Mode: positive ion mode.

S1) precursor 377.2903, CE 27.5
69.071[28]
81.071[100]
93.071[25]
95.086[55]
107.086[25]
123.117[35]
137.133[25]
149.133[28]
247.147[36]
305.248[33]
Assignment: Low-mass fragments fit 149.133 C11H17+, 137.133 C10H17+, 123.117 C9H15+, 107.086 C8H11+, 95.086 C7H11+, 93.071 C7H9+, 81.071 C6H9+.

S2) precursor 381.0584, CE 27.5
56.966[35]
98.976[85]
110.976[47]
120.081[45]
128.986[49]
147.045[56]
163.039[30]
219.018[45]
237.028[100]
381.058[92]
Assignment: Low-mass fragments fit 120.081 C8H10N+. Commonly read as 120.081 (phenylalanine immonium), though other structures fit.

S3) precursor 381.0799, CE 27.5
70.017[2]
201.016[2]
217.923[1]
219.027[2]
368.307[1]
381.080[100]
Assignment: Ion formula probably C15H18NaO10+.
Fragment ions: 201.016 C9H6NaO4+ | 219.027 C9H8NaO5+ | 381.080 C15H18NaO10+ (precursor)

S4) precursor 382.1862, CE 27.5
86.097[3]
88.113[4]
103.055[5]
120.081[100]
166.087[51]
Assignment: Likely formula C19H27NO7 ([M+H]+, ion C19H28NO7+).
Fragment ions: 103.055 C8H7+ | 120.081 C8H10N+ | 166.087 C9H12NO2+

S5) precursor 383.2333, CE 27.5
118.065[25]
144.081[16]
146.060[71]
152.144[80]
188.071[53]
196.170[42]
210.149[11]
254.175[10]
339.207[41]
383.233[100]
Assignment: Likely formula C23H30N2O3 ([M+H]+, ion C23H31N2O3+).
Fragment ions: 118.065 C8H8N+ | 144.081 C10H10N+ | 146.060 C9H8NO+ | 152.144 C10H18N+ | 188.071 C11H10NO2+ | 196.170 C12H22NO+ | 210.149 C12H20NO2+ | 254.175 C14H24NO3+ | 339.207 C21H27N2O2+ | 383.233 C23H31N2O3+ (precursor)

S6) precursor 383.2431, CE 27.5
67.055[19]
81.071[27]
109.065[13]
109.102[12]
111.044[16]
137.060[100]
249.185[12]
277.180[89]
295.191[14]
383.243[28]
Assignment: Likely formula C21H34O6 ([M+H]+, ion C21H35O6+).
Fragment ions: 67.055 C5H7+ | 81.071 C6H9+ | 109.065 C7H9O+ | 109.102 C8H13+ | 111.044 C6H7O2+ | 137.060 C8H9O2+ | 249.185 C16H25O2+ | 277.180 C17H25O3+ | 295.191 C17H27O4+ | 383.243 C21H35O6+ (precursor)

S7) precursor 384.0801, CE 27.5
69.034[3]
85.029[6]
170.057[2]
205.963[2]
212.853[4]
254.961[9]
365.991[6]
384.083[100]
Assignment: Low-mass fragments fit 85.029 C4H5O2+, 69.034 C4H5O+.

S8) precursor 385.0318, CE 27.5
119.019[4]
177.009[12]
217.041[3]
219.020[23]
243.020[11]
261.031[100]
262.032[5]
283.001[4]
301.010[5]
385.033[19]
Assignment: Ranked ion formulas (unconfirmed): C12H14N2NaO9S+, score 0.09.

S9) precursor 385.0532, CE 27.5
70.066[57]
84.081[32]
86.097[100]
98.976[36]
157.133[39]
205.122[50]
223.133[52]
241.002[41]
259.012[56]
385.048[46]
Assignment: Low-mass fragments fit 86.097 C5H12N+, 84.081 C5H10N+, 70.066 C4H8N+. Commonly read as 86.097 (leucine or isoleucine immonium), 84.081 (lysine or pipecolate immonium), 70.066 (proline immonium), though other structures fit.

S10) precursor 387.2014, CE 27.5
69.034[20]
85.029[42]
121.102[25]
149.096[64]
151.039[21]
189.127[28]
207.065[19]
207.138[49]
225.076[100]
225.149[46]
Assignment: Mass differences fit C6H10O5 to 225.149, C6H12O6 to 207.138. Low-mass fragments fit 149.096 C10H13O+, 121.102 C9H13+, 85.029 C4H5O2+, 69.034 C4H5O+.

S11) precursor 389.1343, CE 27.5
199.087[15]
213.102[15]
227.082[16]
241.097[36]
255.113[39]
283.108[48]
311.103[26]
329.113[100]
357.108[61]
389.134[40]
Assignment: Likely formula C19H20N2O7 ([M+H]+, ion C19H21N2O7+).
Fragment ions: 199.087 C12H11N2O+ | 213.102 C13H13N2O+ | 227.082 C13H11N2O2+ | 241.097 C14H13N2O2+ | 255.113 C15H15N2O2+ | 283.108 C16H15N2O3+ | 311.103 C17H15N2O4+ | 329.113 C17H17N2O5+ | 357.108 C18H17N2O6+ | 389.134 C19H21N2O7+ (precursor)

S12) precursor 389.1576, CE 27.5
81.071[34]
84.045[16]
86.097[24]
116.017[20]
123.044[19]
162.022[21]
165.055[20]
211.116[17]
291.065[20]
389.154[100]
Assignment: Low-mass fragments fit 123.044 C7H7O2+, 86.097 C5H12N+, 84.045 C4H6NO+. Commonly read as 86.097 (leucine or isoleucine immonium), 84.045 (glutamate or glutamine fragment), though other structures fit.

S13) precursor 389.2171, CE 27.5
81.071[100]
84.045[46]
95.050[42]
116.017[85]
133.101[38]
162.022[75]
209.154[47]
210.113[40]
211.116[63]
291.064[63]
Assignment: Mass differences fit C6H12O6 to 209.154. Low-mass fragments fit 133.101 C10H13+, 95.050 C6H7O+, 84.045 C4H6NO+, 81.071 C6H9+. Commonly read as 84.045 (glutamate or glutamine fragment), though other structures fit.

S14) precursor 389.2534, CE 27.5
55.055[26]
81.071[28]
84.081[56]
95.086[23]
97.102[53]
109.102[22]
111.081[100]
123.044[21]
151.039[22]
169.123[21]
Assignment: Low-mass fragments fit 169.123 C10H17O2+, 123.044 C7H7O2+, 111.081 C7H11O+, 109.102 C8H13+, 97.102 C7H13+, 95.086 C7H11+, 84.081 C5H10N+, 81.071 C6H9+. Commonly read as 84.081 (lysine or pipecolate immonium), though other structures fit.

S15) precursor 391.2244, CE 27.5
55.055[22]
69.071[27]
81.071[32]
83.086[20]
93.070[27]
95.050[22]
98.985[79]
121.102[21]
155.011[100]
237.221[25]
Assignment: Ion formula probably C19H36O6P+.
Fragment ions: 55.055 C4H7+ | 69.071 C5H9+ | 81.071 C6H9+ | 83.086 C6H11+ | 93.070 C7H9+ | 95.050 C6H7O+ | 98.985 H4O4P+ | 121.102 C9H13+ | 155.011 C3H8O5P+ | 237.221 C16H29O+

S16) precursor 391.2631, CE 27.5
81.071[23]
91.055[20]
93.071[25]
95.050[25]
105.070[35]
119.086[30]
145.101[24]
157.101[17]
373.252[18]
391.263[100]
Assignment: Ion formula probably C27H35O2+.
Fragment ions: 81.071 C6H9+ | 91.055 C7H7+ | 93.071 C7H9+ | 95.050 C6H7O+ | 105.070 C8H9+ | 119.086 C9H11+ | 145.101 C11H13+ | 157.101 C12H13+ | 373.252 C27H33O+ | 391.263 C27H35O2+ (precursor)

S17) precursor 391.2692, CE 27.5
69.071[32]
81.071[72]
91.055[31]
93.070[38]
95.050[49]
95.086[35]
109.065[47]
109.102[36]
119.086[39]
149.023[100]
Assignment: Ion formula probably C20H39O7+.
Fragment ions: 69.071 C5H9+ | 81.071 C6H9+ | 91.055 C7H7+ | 93.070 C7H9+ | 95.050 C6H7O+ | 95.086 C7H11+ | 109.065 C7H9O+ | 109.102 C8H13+ | 119.086 C9H11+ | 149.023 C8H5O3+

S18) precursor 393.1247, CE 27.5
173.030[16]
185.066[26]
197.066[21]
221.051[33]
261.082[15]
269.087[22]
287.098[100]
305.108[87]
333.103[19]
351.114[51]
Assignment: Mass differences fit C2H2O to 351.114, C2H4O2 to 333.103, C5H8O4 to 261.082.

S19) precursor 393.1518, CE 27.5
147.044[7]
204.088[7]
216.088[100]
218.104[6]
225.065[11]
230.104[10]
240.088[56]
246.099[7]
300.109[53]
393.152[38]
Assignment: [M+H]+ of C16H20N6O6; best candidate, uncertain: COC(=O)NC(C(=O)OC)C(O)Cc1c(C)nc2n(C)c3nc[nH]c3c(=O)n12.
Chance of each structure for C16H20N6O6 [M+H]+: 65% COC(=O)NC(C(=O)OC)C(O)Cc1c(C)nc2n(C)c3nc[nH]c3c(=O)n12 | 3% COC(=O)NC(CC(O)c1c(C)nc2n(C)c3nc[nH]c3c(=O)n12)C(=O)OC (in silico) | 32% none of these
Fragment ions: 147.044 C9H7O2+ | 204.088 C9H10N5O+ | 216.088 C10H10N5O+ | 218.104 C10H12N5O+ | 225.065 C11H7N5O+• | 230.104 C11H12N5O+ | 246.099 C11H12N5O2+ | 300.109 C14H14N5O3+ | 393.152 C16H21N6O6+ (precursor)

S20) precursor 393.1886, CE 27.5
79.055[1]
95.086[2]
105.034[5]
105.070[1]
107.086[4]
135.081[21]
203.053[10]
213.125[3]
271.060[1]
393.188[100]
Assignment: Mass differences fit C6H12O6 to 213.125. Low-mass fragments fit 135.081 C9H11O+, 107.086 C8H11+, 105.070 C8H9+, 95.086 C7H11+, 79.055 C6H7+. Ranked ion formulas (unconfirmed): C19H30NaO7+, score 0.26.

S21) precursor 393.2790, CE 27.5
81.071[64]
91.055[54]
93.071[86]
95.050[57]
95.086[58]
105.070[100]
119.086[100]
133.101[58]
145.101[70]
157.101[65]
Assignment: Likely formula C27H36O2 ([M+H]+, ion C27H37O2+).
Chance of each structure for C27H36O2 [M+H]+: 37% 3-hydroxy-10'-apo-alpha-carotenal, CC(C=CC=O)=CC=CC=C(C)C=CC=C(C)C=CC1C(C)=CC(O)CC1(C)C | 63% none of these
Fragment ions: 81.071 C6H9+ | 91.055 C7H7+ | 93.071 C7H9+ | 95.050 C6H7O+ | 95.086 C7H11+ | 105.070 C8H9+ | 119.086 C9H11+ | 133.101 C10H13+ | 145.101 C11H13+ | 157.101 C12H13+

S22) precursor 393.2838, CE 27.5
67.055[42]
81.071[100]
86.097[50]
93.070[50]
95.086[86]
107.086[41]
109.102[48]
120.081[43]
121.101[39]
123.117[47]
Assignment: Low-mass fragments fit 123.117 C9H15+, 121.101 C9H13+, 120.081 C8H10N+, 109.102 C8H13+, 107.086 C8H11+, 95.086 C7H11+, 93.070 C7H9+, 86.097 C5H12N+, 81.071 C6H9+, 67.055 C5H7+. Commonly read as 120.081 (phenylalanine immonium), 86.097 (leucine or isoleucine immonium), though other structures fit.

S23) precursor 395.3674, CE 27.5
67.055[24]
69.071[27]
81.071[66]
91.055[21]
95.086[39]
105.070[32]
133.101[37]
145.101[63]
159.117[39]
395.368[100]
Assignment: Likely formula C29H50O2 ([M+H-2H2O]+, ion C29H47+).
Fragment ions: 67.055 C5H7+ | 69.071 C5H9+ | 81.071 C6H9+ | 91.055 C7H7+ | 95.086 C7H11+ | 105.070 C8H9+ | 133.101 C10H13+ | 145.101 C11H13+ | 159.117 C12H15+ | 395.368 C29H47+ (precursor)

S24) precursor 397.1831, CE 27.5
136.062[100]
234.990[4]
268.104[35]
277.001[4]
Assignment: Likely formula C16H24N6O6 ([M+H]+, ion C16H25N6O6+).
Fragment ions: 136.062 C5H6N5+ | 268.104 C10H14N5O4+

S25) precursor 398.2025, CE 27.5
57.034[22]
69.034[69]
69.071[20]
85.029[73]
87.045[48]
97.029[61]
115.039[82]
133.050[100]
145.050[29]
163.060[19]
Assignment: Tentatively 3-Methyl-3-butenyl apiosyl-(1->6)-glucoside, C=C(C)CCOC1OC(COC2OCC(O)(CO)C2O)C(O)C(O)C1O or a related isomer (C16H28O10, [M+NH4]+).
Chance of each structure for C16H28O10 [M+NH4]+: 10% 3-Methyl-3-butenyl apiosyl-(1->6)-glucoside, C=C(C)CCOC1OC(COC2OCC(O)(CO)C2O)C(O)C(O)C1O | 90% none of these
Fragment ions: 57.034 C3H5O+ | 69.034 C4H5O+ | 69.071 C5H9+ | 85.029 C4H5O2+ | 87.045 C4H7O2+ | 97.029 C5H5O2+ | 115.039 C5H7O3+ | 133.050 C5H9O4+ | 145.050 C6H9O4+ | 163.060 C6H11O5+

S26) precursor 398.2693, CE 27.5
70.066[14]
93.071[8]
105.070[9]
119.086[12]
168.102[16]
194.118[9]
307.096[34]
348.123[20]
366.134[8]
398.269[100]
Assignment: Ion formula C25H36NO3+; adduct and structure open.
Fragment ions: 70.066 C4H8N+ | 93.071 C7H9+ | 105.070 C8H9+ | 119.086 C9H11+ | 168.102 C9H14NO2+ | 194.118 C11H16NO2+ | 398.269 C25H36NO3+ (precursor)

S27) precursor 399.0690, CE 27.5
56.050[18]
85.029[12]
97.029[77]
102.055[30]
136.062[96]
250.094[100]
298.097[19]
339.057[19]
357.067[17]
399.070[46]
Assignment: Low-mass fragments fit 136.062 C5H6N5+, 102.055 C4H8NO2+, 97.029 C5H5O2+, 85.029 C4H5O2+. Commonly read as 136.062 (protonated adenine), though other structures fit.

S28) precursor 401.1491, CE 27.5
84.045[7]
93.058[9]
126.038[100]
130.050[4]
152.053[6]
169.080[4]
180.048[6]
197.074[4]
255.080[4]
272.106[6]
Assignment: Low-mass fragments fit 84.045 C4H6NO+. Ranked ion formulas (unconfirmed): C16H25N4O6S+, score 0.22.

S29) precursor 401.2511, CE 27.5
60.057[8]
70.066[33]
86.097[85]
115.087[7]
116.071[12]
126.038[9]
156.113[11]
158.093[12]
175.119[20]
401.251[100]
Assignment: Ion formula probably C17H33N6O5+.
Fragment ions: 70.066 C4H8N+ | 86.097 C5H12N+ | 115.087 C5H11N2O+ | 116.071 C5H10NO2+ | 156.113 C7H14N3O+ | 158.093 C6H12N3O2+ | 175.119 C6H15N4O2+ | 401.251 C17H33N6O5+ (precursor)

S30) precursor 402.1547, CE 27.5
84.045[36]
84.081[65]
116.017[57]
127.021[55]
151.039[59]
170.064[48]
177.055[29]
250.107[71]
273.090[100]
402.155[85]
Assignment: Ion formula probably C21H24NO7+.
Fragment ions: 84.045 C4H6NO+ | 84.081 C5H10N+ | 151.039 C8H7O3+ | 177.055 C10H9O3+ | 250.107 C13H16NO4+ | 273.090 C19H13O2+ | 402.155 C21H24NO7+ (precursor)

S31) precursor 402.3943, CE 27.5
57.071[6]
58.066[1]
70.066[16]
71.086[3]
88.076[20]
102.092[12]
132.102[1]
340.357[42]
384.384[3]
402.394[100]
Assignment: Tentatively 2-[2-(2-hydroxyethoxy)ethyl-octadecylamino]ethanol, CCCCCCCCCCCCCCCCCCN(CCO)CCOCCO or a related isomer (C24H51NO3, [M+H]+).
Chance of each structure for C24H51NO3 [M+H]+: 64% 2-[2-(2-hydroxyethoxy)ethyl-octadecylamino]ethanol, CCCCCCCCCCCCCCCCCCN(CCO)CCOCCO | 36% none of these
Fragment ions: 57.071 C4H9+ | 70.066 C4H8N+ | 71.086 C5H11+ | 88.076 C4H10NO+ | 102.092 C5H12NO+ | 340.357 C22H46NO+ | 384.384 C24H50NO2+ | 402.394 C24H52NO3+ (precursor)

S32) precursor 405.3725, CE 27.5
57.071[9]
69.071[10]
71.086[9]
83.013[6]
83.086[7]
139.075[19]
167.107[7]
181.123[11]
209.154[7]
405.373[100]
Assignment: Low-mass fragments fit 83.086 C6H11+, 83.013 C4H3O2+, 71.086 C5H11+.

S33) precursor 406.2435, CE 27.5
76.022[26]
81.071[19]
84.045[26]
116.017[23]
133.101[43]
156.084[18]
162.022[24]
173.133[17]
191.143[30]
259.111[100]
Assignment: Ion formula C19H36NO8+; adduct and structure open. Some main peaks are unassigned, so the spectrum may be mixed.

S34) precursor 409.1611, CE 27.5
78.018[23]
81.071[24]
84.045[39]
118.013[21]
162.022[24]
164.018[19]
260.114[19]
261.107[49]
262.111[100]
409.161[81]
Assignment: Low-mass fragments fit 84.045 C4H6NO+, 81.071 C6H9+. Commonly read as 84.045 (glutamate or glutamine fragment), though other structures fit.

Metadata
Species named by the depositors: Pleuropterus multiflorus
Acquired on: Q Exactive
Project: Reference metabolome of Pleuropterus multiflorus, several tissues, redundant spectra removed
